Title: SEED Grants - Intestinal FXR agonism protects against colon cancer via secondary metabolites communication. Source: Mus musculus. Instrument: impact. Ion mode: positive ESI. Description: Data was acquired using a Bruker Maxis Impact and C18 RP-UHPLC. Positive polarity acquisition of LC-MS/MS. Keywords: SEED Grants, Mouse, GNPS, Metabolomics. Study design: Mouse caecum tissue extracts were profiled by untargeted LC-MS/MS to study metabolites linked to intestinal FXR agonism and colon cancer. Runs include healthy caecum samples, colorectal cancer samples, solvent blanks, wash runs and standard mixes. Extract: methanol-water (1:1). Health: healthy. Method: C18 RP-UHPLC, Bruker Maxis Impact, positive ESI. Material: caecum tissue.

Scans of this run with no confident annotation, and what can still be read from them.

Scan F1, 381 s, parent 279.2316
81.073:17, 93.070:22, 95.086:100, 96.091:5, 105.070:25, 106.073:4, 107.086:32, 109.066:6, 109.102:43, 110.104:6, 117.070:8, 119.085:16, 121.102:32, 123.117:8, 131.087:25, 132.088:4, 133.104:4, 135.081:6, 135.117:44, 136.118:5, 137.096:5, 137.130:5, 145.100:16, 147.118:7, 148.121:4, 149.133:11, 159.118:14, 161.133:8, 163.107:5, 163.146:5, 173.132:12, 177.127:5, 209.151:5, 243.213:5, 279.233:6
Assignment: A weak lead: FA 18:3, C18H30O2, [M+H]+.
Peak formulas, by exact mass: m/z 93.070 C7H9+ | m/z 95.086 C7H11+ | m/z 105.070 C8H9+ | m/z 107.086 C8H11+ | m/z 109.102 C8H13+ | m/z 117.070 C9H9+ | m/z 119.085 C9H11+ | m/z 121.102 C9H13+ | m/z 123.117 C9H15+ | m/z 135.081 C9H11O+ | m/z 135.117 C10H15+ | m/z 137.096 C9H13O+ | m/z 149.133 C11H17+ | m/z 161.133 C12H17+ | m/z 177.127 C12H17O+ | m/z 279.233 precursor

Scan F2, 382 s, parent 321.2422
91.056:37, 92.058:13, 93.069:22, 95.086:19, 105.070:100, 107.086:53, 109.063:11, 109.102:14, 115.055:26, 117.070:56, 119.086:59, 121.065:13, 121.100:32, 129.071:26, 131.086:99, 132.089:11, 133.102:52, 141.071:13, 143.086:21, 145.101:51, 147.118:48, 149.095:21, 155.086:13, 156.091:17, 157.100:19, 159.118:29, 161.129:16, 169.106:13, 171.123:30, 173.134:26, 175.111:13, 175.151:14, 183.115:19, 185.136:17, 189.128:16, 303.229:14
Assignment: Composition C20H33O3+; not identified further. This scan alone may not settle the call.
Peak formulas, by exact mass: m/z 93.069 C7H9+ | m/z 95.086 C7H11+ | m/z 105.070 C8H9+ | m/z 107.086 C8H11+ | m/z 109.102 C8H13+ | m/z 117.070 C9H9+ | m/z 119.086 C9H11+ | m/z 121.065 C8H9O+ | m/z 121.100 C9H13+ | m/z 129.071 C10H9+ | m/z 131.086 C10H11+ | m/z 133.102 C10H13+ | m/z 141.071 C11H9+ | m/z 143.086 C11H11+ | m/z 145.101 C11H13+ | m/z 147.118 C11H15+ | m/z 149.095 C10H13O+ | m/z 155.086 C12H11+ | m/z 159.118 C12H15+ | m/z 175.111 C12H15O+ | m/z 189.128 C13H17O+

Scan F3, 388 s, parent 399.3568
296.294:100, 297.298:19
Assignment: [M+H]+ of C23H46N2O3; probably pendecamaine, CCCCCCCCCCCCCCCC(=O)NCCC[N+](C)(C)CC(=O)[O-] or a near isomer. Likely class: Carboxylic acids and derivatives.
Peak formulas, by exact mass: m/z 296.294 C19H38NO+
Structure candidates for C23H46N2O3 [M+H]+, most likely first: pendecamaine, CCCCCCCCCCCCCCCC(=O)NCCC[N+](C)(C)CC(=O)[O-] 0.80 | something else 0.20

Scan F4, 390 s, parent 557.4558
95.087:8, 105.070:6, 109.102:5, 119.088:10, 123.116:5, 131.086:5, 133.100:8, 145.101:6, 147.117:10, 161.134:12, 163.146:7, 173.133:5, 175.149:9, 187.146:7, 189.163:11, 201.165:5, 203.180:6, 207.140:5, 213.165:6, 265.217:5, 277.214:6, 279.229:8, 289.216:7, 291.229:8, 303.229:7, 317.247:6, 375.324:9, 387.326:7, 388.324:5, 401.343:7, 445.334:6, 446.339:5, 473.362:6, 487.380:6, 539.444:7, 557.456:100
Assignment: Ion formula probably C36H61O4+. This scan alone may not settle the call.

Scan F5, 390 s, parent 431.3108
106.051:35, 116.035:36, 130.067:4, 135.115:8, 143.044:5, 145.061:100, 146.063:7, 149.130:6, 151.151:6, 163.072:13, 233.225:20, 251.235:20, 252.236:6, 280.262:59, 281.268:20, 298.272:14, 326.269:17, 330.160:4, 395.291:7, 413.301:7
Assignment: Ion C22H43N2O6+, likely [M+H]+ of C22H42N2O6; structure open. This scan alone may not settle the call.
Peak formulas, by exact mass: m/z 106.051 C3H8NO3+ | m/z 116.035 C4H6NO3+ | m/z 145.061 C5H9N2O3+ | m/z 163.072 C5H11N2O4+ | m/z 326.269 C19H36NO3+ | m/z 395.291 C22H39N2O4+ | m/z 413.301 C22H41N2O5+
Structure candidates for C22H42N2O6 [M+H]+, most likely first: N-3-hydroxy-13-methyl-hexadecanoyl glycyl-serine, CC(C)CCCCCCCCCCCC(O)CC(=O)NCC(=O)NC(CO)C(=O)O 0.27 | CCCC(C)CCCCCCCCCC(O)CC(=O)NCC(=O)NC(CO)C(=O)O 0.04 | CCCCCCCCCCCCCCC(O)CC(=O)NCC(=O)NC(CO)C(=O)O (in silico) 0.03 | something else 0.66

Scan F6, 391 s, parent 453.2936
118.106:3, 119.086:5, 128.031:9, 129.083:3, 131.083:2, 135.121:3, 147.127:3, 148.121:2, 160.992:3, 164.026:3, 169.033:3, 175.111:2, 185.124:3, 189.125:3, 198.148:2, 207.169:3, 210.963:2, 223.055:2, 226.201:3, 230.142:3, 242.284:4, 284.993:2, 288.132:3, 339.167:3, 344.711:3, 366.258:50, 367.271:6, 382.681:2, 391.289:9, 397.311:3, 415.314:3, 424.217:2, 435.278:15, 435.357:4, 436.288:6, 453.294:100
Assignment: Composition C22H42N2NaO6+; not identified further. Another ion of the same compound would help confirm this.

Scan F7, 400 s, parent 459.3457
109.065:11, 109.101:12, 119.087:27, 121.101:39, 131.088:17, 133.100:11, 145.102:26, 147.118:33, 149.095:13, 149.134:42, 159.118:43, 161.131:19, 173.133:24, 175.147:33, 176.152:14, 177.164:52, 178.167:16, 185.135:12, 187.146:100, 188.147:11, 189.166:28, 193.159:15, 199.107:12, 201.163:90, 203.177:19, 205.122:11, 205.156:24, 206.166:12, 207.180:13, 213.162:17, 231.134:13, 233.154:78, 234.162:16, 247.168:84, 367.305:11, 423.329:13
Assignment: Composition C29H47O4+; not identified further. This scan alone may not settle the call.

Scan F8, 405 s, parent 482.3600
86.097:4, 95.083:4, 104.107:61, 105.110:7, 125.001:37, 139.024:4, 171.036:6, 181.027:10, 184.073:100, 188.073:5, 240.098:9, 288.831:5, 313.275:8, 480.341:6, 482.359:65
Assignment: Likely the lipid LPC O-16:0 (C24H52NO6P, [M+H]+). This scan alone may not settle the call.
Peak formulas, by exact mass: m/z 86.097 C5H12N+ | m/z 104.107 C5H14NO+ | m/z 181.027 C5H10O5P+ | m/z 184.073 C5H15NO4P+ | m/z 313.275 C19H37O3+ | m/z 482.359 precursor

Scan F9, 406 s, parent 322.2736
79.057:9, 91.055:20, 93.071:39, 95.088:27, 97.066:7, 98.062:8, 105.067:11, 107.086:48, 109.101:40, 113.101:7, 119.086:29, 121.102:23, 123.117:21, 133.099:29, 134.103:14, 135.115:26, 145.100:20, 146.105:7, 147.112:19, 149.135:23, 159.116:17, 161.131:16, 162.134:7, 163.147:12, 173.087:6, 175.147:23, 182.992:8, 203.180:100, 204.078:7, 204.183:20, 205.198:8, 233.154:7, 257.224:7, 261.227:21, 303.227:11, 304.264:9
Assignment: Composition C20H36NO2+; not identified further.

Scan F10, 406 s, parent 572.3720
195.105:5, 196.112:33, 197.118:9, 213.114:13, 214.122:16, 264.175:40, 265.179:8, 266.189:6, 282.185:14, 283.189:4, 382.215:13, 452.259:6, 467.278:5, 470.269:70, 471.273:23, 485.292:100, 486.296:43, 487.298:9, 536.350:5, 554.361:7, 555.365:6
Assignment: Ion formula probably C30H55NO7P+. This scan alone may not settle the call.

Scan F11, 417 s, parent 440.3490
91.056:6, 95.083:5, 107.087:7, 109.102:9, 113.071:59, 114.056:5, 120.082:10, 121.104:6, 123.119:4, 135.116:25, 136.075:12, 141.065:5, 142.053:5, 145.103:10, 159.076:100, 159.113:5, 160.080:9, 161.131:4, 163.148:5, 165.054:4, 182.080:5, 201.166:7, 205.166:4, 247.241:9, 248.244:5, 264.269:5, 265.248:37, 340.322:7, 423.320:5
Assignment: Ion C24H46N3O4+, likely [M+H]+ of C24H45N3O4; structure open. This scan alone may not settle the call.
Peak formulas, by exact mass: m/z 113.071 C5H9N2O+ | m/z 120.082 C8H10N+ | m/z 135.116 C10H15+ | m/z 136.075 C8H10NO+ | m/z 159.076 C6H11N2O3+ | m/z 159.113 C7H15N2O2+ | m/z 163.148 C12H19+ | m/z 165.054 C9H9O3+ | m/z 247.241 C18H31+ | m/z 264.269 C18H34N+ | m/z 340.322 C21H42NO2+

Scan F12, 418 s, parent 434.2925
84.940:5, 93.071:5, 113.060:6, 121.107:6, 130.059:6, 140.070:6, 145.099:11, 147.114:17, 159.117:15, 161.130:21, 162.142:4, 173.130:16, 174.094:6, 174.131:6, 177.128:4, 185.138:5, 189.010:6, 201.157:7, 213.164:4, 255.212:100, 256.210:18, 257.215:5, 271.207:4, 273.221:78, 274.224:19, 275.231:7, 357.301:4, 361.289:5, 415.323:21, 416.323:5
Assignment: Composition C22H44NO5S+; not identified further. This scan alone may not settle the call.

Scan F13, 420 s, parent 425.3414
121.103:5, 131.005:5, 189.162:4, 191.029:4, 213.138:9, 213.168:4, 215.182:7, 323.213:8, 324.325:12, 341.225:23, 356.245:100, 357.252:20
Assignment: Ion formula probably C29H45O2+. This scan alone may not settle the call. Much of the strong signal is not assigned to this ion.

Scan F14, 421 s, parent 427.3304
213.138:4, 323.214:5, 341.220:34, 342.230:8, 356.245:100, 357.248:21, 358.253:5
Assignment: Ion formula probably C27H43N2O2+. This scan alone may not settle the call.
Peak formulas, by exact mass: m/z 213.138 C14H17N2+ | m/z 356.245 C22H32N2O2+•

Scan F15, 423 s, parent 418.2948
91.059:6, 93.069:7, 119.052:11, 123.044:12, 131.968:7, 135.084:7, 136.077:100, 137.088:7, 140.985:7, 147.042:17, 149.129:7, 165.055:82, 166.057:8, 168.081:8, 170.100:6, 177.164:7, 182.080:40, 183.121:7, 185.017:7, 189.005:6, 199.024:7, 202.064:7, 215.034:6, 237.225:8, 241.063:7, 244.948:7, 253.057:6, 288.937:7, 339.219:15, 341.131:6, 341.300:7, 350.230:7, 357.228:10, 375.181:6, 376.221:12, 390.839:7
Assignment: Composition C25H40NO4+; not identified further.

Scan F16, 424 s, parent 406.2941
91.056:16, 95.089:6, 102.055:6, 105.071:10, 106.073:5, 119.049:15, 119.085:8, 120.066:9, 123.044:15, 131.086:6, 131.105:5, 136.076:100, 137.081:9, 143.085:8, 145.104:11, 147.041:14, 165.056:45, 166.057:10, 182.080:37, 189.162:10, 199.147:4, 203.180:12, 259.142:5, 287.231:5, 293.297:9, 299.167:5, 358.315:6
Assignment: Ion C24H40NO4+, likely [M+H]+ of C24H39NO4; structure open. This scan alone may not settle the call.
Peak formulas, by exact mass: m/z 102.055 C4H8NO2+ | m/z 119.049 C8H7O+ | m/z 119.085 C9H11+ | m/z 120.066 C4H10NO3+ | m/z 123.044 C7H7O2+ | m/z 131.086 C10H11+ | m/z 136.076 C8H10NO+ | m/z 143.085 C11H11+ | m/z 182.080 C9H12NO3+ | m/z 203.180 C15H23+
